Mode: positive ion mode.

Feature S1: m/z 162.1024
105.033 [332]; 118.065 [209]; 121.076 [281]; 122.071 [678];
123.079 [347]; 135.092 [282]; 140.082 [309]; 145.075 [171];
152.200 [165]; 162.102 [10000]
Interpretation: Best ion formula, uncertain: C9H12N3+. (p = 0.90). tR 9.5 min.
Annotated peaks: 118.065 C8H8N+; 121.076 C7H9N2+; 122.071 C6H8N3+; 123.079 C6H9N3+•; 135.092 C8H11N2+; 145.075 C9H9N2+; 162.102 C9H12N3+ precursor

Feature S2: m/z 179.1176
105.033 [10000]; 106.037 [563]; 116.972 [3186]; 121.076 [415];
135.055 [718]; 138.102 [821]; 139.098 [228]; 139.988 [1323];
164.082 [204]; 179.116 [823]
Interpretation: Best ion formula, uncertain: C10H15N2O+. Class: Benzene and substituted derivatives. (p = 0.86). tR 9.6 min.
Annotated peaks: 105.033 C7H5O+; 121.076 C7H9N2+; 135.055 C7H7N2O+; 179.116 C10H15N2O+ precursor

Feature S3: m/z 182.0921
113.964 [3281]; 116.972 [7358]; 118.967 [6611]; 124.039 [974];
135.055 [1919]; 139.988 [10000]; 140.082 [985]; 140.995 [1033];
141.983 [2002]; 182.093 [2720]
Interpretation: Best ion formula, uncertain: C8H12N3O2+. Another ion of the same compound would help confirm this. Much of the strong signal is not assigned to this ion. tR 9.6 min.

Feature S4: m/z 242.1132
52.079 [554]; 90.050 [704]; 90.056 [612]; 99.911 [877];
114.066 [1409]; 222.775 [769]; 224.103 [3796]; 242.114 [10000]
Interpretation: Best ion formula, uncertain: C10H16N3O4+. (p = 0.80). tR 9.8 min.
Annotated peaks: 90.056 C3H8NO2+; 114.066 C4H8N3O+; 224.103 C10H14N3O3+; 242.114 C10H16N3O4+ precursor

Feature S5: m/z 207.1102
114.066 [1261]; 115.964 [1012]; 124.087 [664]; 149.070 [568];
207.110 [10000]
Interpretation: Best ion formula, uncertain: C9H16N2NaO2+. Another ion of the same compound would help confirm this. tR 9.9 min.

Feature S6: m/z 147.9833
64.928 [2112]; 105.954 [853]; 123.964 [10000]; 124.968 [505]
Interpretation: Likely inorganic or metal-containing ion. (p = 0.80). tR 10.0 min.

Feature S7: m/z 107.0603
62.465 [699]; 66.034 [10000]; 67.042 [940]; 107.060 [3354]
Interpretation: Composition C6H7N2+; not identified further. (p = 1.00). tR 10.4 min.
Annotated peaks: 66.034 C4H4N+; 107.060 C6H7N2+ precursor

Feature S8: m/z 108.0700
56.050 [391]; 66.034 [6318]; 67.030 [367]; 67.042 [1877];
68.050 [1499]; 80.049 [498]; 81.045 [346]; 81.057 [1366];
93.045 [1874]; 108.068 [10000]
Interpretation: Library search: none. No confident formula. By mass alone: 93.045 C5H5N2+, 81.045 C4H5N2+, 80.049 C5H6N+, 68.050 C4H6N+, 67.030 C3H3N2+, 66.034 C4H4N+. tR 10.9 min.

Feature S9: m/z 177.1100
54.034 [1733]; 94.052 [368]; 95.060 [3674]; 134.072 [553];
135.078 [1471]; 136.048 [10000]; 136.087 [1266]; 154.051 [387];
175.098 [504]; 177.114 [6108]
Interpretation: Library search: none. No confident formula. By mass alone: 95.060 C5H7N2+, 54.034 C3H4N+. tR 10.9 min.

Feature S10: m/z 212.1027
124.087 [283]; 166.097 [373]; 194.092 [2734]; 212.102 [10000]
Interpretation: Likely formula C9H13N3O3 ([M+H]+, ion C9H14N3O3+). (p = 0.90). tR 11.1 min.
Annotated peaks: 124.087 C6H10N3+; 166.097 C8H12N3O+; 194.092 C9H12N3O2+; 212.102 C9H14N3O3+ precursor

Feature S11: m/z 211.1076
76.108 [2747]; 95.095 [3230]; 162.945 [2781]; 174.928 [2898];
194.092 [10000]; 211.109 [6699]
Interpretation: Best ion formula, uncertain: C10H15N2O3+. Much of the strong signal is not assigned to this ion. tR 11.1 min.

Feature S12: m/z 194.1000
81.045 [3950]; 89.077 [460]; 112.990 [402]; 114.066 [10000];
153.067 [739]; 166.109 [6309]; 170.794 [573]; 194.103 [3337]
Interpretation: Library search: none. No confident formula. By mass alone: 114.066 C4H8N3O+, 81.045 C4H5N2+. tR 11.1 min.

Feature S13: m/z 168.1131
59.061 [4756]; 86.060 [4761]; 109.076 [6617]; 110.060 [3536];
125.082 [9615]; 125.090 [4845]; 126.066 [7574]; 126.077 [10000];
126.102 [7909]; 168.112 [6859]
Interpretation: Composition C8H14N3O+; not identified further. (p = 0.96). tR 11.7 min.
Annotated peaks: 59.061 C2H7N2+; 86.060 C4H8NO+; 109.076 C6H9N2+; 110.060 C6H8NO+; 126.066 C5H8N3O+; 126.102 C6H12N3+; 168.112 C8H14N3O+ precursor

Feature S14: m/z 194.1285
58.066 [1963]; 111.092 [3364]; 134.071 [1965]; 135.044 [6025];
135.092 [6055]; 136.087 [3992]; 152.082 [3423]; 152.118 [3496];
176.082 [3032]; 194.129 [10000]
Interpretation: Best ion formula, uncertain: C10H16N3O+. (p = 0.52). tR 11.8 min.
Annotated peaks: 58.066 C3H8N+; 111.092 C6H11N2+; 134.071 C7H8N3+; 135.092 C8H11N2+; 136.087 C7H10N3+; 152.082 C7H10N3O+; 152.118 C8H14N3+; 194.129 C10H16N3O+ precursor

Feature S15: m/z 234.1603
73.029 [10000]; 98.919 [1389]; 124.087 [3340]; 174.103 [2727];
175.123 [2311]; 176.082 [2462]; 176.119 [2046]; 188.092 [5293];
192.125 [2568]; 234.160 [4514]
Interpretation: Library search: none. No confident formula. By mass alone: 124.087 C6H10N3+. tR 11.8 min.

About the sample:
Species: Homo sapiens
Instrument: Q Exactive
Preparation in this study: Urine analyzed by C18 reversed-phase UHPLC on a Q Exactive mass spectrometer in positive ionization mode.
Sample metadata: clinical group: type 1 diabetes; method: C18 RP-UHPLC positive mode, Q Exactive; material: urine
Study: SEED Grants - - Urine
